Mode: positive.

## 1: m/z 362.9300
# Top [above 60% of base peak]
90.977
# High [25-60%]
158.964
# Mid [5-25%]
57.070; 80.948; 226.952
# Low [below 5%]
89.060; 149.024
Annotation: Likely salt cluster ion: C2H9O10SNa6+. Elutes at 295 s.

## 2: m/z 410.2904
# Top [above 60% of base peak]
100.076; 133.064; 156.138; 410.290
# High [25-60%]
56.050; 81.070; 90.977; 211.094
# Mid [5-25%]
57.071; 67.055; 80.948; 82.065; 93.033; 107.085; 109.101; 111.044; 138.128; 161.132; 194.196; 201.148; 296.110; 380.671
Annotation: Ion C23H40NO5+, likely [M+H]+ of C23H39NO5; structure open. A better scan would help confirm this. Elutes at 230 s.
Peak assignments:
56.050 C3H6N+
57.071 C4H9+
67.055 C5H7+
81.070 C6H9+
82.065 C5H8N+
93.033 C6H5O+
100.076 C5H10NO+
107.085 C8H11+
109.101 C8H13+
111.044 C6H7O2+
133.064 C9H9O+
138.128 C9H16N+
156.138 C9H18NO+
161.132 C12H17+
201.148 C11H21O3+
410.290 precursor

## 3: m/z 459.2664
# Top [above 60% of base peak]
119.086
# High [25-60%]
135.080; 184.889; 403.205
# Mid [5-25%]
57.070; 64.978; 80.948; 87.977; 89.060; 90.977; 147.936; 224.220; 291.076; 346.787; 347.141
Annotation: Mass differences fit C4H8 to 403.205. Small ions: 119.086 C9H11+, 89.060 C4H9O2+, 57.070 C4H9+. Elutes at 324 s.

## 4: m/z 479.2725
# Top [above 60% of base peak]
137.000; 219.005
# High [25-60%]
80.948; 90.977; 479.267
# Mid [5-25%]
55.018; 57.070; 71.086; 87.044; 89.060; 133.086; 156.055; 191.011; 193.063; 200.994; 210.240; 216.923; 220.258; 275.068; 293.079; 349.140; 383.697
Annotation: Small ions: 89.060 C4H9O2+, 87.044 C4H7O2+, 71.086 C5H11+, 57.070 C4H9+, 55.018 C3H3O+. Elutes at 280 s.

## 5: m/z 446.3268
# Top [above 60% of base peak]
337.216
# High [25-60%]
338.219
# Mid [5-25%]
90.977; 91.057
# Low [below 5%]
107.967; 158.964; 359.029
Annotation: The ion is C27H44NO4+. A better scan would help confirm this. Much of the strong signal is not assigned to this ion. Elutes at 292 s.

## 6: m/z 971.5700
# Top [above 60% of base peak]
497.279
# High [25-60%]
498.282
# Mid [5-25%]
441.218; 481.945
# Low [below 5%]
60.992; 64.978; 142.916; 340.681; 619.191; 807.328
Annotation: [2M+Na]+ of C28H43O4P; best candidate, uncertain: bis(2,4-ditert-butylphenyl) hydrogen phosphate, CC(C)(C)c1ccc(OP(=O)(O)Oc2ccc(C(C)(C)C)cc2C(C)(C)C)c(C(C)(C)C)c1. This ion alone may not settle the call. Elutes at 328 s.

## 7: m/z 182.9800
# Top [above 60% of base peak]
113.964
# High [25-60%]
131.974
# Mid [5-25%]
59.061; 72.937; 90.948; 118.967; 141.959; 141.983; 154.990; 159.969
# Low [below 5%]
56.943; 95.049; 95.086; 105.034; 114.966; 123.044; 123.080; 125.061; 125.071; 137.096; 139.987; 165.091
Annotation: Likely inorganic or metal-containing ion. Elutes at 276 s.

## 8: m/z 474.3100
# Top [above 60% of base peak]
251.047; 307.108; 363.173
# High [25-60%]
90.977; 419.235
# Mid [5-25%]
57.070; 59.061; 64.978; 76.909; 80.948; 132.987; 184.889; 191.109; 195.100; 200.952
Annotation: Small ions: 59.061 C2H7N2+, 57.070 C4H9+. Elutes at 321 s.

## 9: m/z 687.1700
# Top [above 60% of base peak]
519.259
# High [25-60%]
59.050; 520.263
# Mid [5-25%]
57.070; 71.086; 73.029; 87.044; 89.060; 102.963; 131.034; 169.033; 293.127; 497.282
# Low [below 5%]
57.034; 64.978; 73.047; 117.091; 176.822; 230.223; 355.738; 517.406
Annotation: Small ions: 89.060 C4H9O2+, 87.044 C4H7O2+, 73.029 C3H5O2+, 71.086 C5H11+, 59.050 C3H7O+, 57.070 C4H9+. Elutes at 330 s.

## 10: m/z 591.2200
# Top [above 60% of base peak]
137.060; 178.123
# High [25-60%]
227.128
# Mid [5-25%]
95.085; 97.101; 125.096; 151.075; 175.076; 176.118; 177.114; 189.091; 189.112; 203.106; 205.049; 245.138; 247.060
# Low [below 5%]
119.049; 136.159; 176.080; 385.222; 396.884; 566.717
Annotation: Small ions: 97.101 C7H13+, 95.085 C7H11+. Elutes at 220 s.

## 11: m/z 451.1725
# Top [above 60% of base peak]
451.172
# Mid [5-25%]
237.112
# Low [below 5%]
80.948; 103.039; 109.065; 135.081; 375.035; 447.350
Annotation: Ion formula probably C24H28NaO7+. This ion alone may not settle the call. Elutes at 200 s.
Peak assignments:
103.039 C4H7O3+
109.065 C7H9O+
135.081 C9H11O+
237.112 C13H17O4+
451.172 precursor

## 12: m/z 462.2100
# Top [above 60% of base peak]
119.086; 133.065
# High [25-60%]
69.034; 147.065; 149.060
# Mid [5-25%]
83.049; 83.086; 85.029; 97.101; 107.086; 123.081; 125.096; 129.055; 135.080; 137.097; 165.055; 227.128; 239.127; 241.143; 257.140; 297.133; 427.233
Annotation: Ion C24H32NO8+, likely [M+NH4]+ of C24H28O8; structure open. A better scan would help confirm this. Elutes at 188 s.
Peak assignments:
69.034 C4H5O+
83.049 C5H7O+
83.086 C6H11+
85.029 C4H5O2+
97.101 C7H13+
107.086 C8H11+
119.086 C9H11+
123.081 C8H11O+
125.096 C8H13O+
129.055 C6H9O3+
133.065 C9H9O+
135.080 C9H11O+
137.097 C9H13O+
147.065 C6H11O4+
149.060 C9H9O2+
165.055 C9H9O3+
227.128 C12H19O4+
239.127 C13H19O4+
241.143 C13H21O4+
297.133 C15H21O6+ loss of C9H11NO2

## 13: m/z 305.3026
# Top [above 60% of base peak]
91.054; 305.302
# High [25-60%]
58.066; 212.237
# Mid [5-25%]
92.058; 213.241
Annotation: Tentatively Benzododecinium, CCCCCCCCCCCC[N+](C)(C)Cc1ccccc1 or a related isomer (C21H38N, [M]+). What was isolated is the M+1 isotope of that ion. Elutes at 243 s.

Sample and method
Acquired on: Q Exactive
Run type: blank
Method: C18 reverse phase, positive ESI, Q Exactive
